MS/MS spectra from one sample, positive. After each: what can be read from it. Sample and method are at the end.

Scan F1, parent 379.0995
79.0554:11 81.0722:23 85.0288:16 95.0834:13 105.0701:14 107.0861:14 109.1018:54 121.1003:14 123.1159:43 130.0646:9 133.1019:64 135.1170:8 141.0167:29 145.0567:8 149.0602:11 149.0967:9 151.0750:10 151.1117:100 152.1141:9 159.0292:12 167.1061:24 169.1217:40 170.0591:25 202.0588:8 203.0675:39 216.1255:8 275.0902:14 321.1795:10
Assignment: Precursor loses C6H8O6 to 203.0675. Low-mass fragments fit 149.0967 C10H13O+, 135.1170 C10H15+, 133.1019 C10H13+, 130.0646 C9H8N+, 109.1018 C8H13+, 107.0861 C8H11+, 105.0701 C8H9+, 85.0288 C4H5O2+. Tentative formulas, best first: C16H20NaO9+, score 0.24. tR 204 s.

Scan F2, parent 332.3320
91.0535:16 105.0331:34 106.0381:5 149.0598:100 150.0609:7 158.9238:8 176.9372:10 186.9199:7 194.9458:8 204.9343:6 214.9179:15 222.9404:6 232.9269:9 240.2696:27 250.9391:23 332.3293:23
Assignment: Best ion formula, uncertain: C23H42N+. Some main peaks are unassigned, so the spectrum may be mixed. tR 435 s.

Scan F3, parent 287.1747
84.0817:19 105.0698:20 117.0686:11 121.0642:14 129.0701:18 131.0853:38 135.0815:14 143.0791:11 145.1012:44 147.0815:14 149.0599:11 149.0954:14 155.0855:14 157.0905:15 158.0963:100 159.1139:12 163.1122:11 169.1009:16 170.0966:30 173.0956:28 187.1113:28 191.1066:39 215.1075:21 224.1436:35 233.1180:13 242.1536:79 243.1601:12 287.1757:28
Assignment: Precursor loses CH3NO to 242.1536. Tentative formulas, best first: C17H23N2O2+, score 0.62. Top candidate: [M+H]+ of C17H22N2O2. Under C17H23N2O2+: assigned ions: 242.1536 C16H20NO+, 224.1436 C16H18N+, 215.1075 C14H15O2+, 191.1066 C12H15O2+, 187.1113 C13H15O+, 173.0956 C12H13O+, 170.0966 C12H12N+, 169.1009 C13H13+, 163.1122 C11H15O+, 159.1139 C7H15N2O2+, 158.0963 C11H12N+, 155.0855 C12H11+, 149.0954 C10H13O+, 149.0599 C9H9O2+, 147.0815 C10H11O+, 145.1012 C11H13+, 135.0815 C9H11O+, 131.0853 C10H11+, 129.0701 C10H9+, 121.0642 C8H9O+, 105.0698 C8H9+, 84.0817 C5H10N+. tR 253 s.

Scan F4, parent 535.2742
137.0960:3 152.0320:2 165.0898:3 169.0573:4 183.1012:3 201.1119:4 261.1154:17 262.1087:6[C14H16NO4+] 278.1421:8 279.1313:100 280.1346:14
Assignment: Best ion formula, uncertain: C24H40N4NaO8+. Likely class: Carboxylic acids and derivatives. tR 179 s.

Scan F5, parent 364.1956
86.0975:3 109.1001:2 111.1169:6[C8H15+] 120.0788:7 128.1068:5[C7H14NO+] 129.1275:7[C8H17O+] 130.0658:5[C9H8N+] 147.0484:6 148.1130:2 157.1226:5[C9H17O2+] 158.0972:5[C11H12N+] 161.1077:2 166.0873:9[C9H12NO2+] 170.1538:100[C10H20NO+] 171.1574:13 173.1266:3 184.0760:6[C12H10NO+] 188.1643:33[C10H22NO2+] 189.1670:2 251.1383:2 257.0716:2 257.1395:31[C13H21O5+] 258.1406:5 259.0862:3 275.1500:4[C13H23O6+ (loss of C3H7NO2)] 320.1709:8[C14H26NO7+ (loss of C2H4O)] 321.1745:2 362.1852:6
Assignment: Best ion formula, uncertain: C16H30NO8+. tR 172 s.

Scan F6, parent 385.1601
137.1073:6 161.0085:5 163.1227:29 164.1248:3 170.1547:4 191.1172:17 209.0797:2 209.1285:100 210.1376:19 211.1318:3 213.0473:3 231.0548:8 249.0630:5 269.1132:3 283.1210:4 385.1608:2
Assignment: Precursor loses C6H8O6 to 209.1285. Low-mass fragments fit 163.1227 C10H15N2+, 137.1073 C8H13N2+. tR 176 s.

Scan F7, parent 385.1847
105.0689:3 107.0863:14[C8H11+] 109.1011:3 119.0852:4 121.1017:12[C9H13+] 130.0648:8 133.1006:100[C10H13+] 134.1037:14 135.0797:11[C9H11O+] 135.1174:6[C10H15+] 137.0961:68[C9H13O+] 138.1000:8 147.1136:4 149.1328:23[C11H17+] 150.0902:7 163.1498:4 164.1069:3 173.1284:4 177.1626:9 190.0853:4 191.1440:24[C13H19O+] 209.1145:15 210.0585:10 217.1240:3 245.1187:4 263.1270:7[C15H19O4+] 269.1909:5 329.2075:4
Assignment: Likely formula C19H28O8 ([M+H]+, ion C19H29O8+). tR 205 s.
Candidates for C19H28O8 [M+H]+, with the chance of each: CC1=CC(=O)CC(C)(C)C1C=CC(C)OC1OC(C(=O)O)C(O)C(O)C1O (in silico): 0.13; other: 0.87

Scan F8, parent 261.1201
84.0449:7[C4H6NO+] 91.0542:8[C7H7+] 93.0707:7[C7H9+] 97.0288:5[C5H5O2+] 98.9882:5 105.0726:7 107.0850:6[C8H11+] 115.0548:28[C9H7+] 119.0871:6 124.0058:7 130.0491:20[C5H8NO3+] 131.0859:9[C10H11+] 142.0186:8 142.0638:19[C8H9NNa+] 143.0868:5 144.9910:8 147.0743:7 149.0951:8 170.0596:100[C11H8NO+ (loss of CH10NNaO2)] 171.0607:12 179.0507:8 181.0513:8 198.9942:23 200.9911:10 202.0754:6 207.0810:7 246.0476:8 261.1189:11[precursor]
Assignment: Likely formula C12H18N2O3 ([M+Na]+, ion C12H18N2NaO3+). Another ion of the same compound would help confirm this. tR 202 s.

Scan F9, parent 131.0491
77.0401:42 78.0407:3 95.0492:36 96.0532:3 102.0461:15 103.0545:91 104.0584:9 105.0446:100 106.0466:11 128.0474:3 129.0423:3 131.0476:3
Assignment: Best ion formula, uncertain: C9H7O+. May be an in-source fragment. tR 196 s.

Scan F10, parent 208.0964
91.0553:6[C7H7+] 97.9892:2 103.0539:7[C8H7+] 106.0658:6[C7H8N+] 120.0805:54[C8H10N+ (loss of C3H4O3)] 121.0842:3 124.0063:4 135.0436:2 142.0173:8 147.0826:2 148.0757:100[C9H10NO+ (loss of C2H4O2)] 149.0781:11 160.0276:4 162.1014:7 174.9839:4 185.0230:2 203.0333:4 206.1283:4
Assignment: Likely formula C11H13NO3 ([M+H]+, ion C11H14NO3+). tR 176 s.

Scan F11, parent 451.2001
95.0863:8[C7H11+] 109.1014:11[C8H13+] 121.1017:10[C9H13+] 123.1162:12[C9H15+] 132.1031:6 135.1157:4 137.1327:7[C10H17+] 139.0772:4 141.0197:12 159.1170:5[C12H15+] 179.1795:6[C13H23+] 189.1650:10[C14H21+] 191.1425:5[C13H19O+] 195.1391:17[C12H19O2+] 197.1905:16[C13H25O+] 207.1723:7 219.1373:7[C14H19O2+] 225.1842:14[C14H25O2+] 237.1481:100[C14H21O3+] 237.1866:10 238.1523:19 239.1530:6 257.1540:4[C17H21O2+] 275.1606:9 277.1397:8 277.1750:8 337.0979:5[C13H23O6P2+] 448.2965:4
Assignment: Tentatively Geranylgeranyl-PP, CC(C)=CCCC(C)=CCCC(C)=CCCC(C)=CCOP(=O)(O)OP(=O)(O)O (C20H36O7P2, [M+H]+). tR 272 s.

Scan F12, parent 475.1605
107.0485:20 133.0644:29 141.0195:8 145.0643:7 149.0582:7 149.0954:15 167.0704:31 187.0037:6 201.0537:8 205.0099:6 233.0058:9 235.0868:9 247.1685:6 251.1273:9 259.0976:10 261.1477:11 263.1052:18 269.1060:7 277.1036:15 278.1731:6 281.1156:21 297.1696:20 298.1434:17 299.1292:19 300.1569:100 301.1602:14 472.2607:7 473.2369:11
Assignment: Best ion formula, uncertain: C24H27O10+. tR 226 s.

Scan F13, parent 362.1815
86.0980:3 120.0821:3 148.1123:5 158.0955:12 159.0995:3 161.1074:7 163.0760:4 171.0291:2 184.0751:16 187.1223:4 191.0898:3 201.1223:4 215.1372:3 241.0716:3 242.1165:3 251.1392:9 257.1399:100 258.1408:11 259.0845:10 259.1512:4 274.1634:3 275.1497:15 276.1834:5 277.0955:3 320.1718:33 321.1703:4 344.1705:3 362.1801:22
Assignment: Precursor loses C2H2O to 320.1718. Low-mass fragments fit 161.1074 C10H13N2+. Tentative formulas, best first: C17H24N5O4+, score 0.41. tR 169 s.

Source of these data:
Organism or sample type: Homo sapiens
Instrument: impact
Sample: clinical group: type 1 diabetes; material: Urine; method: C18 RP-UHPLC, positive mode, Bruker Maxis Impact
Title: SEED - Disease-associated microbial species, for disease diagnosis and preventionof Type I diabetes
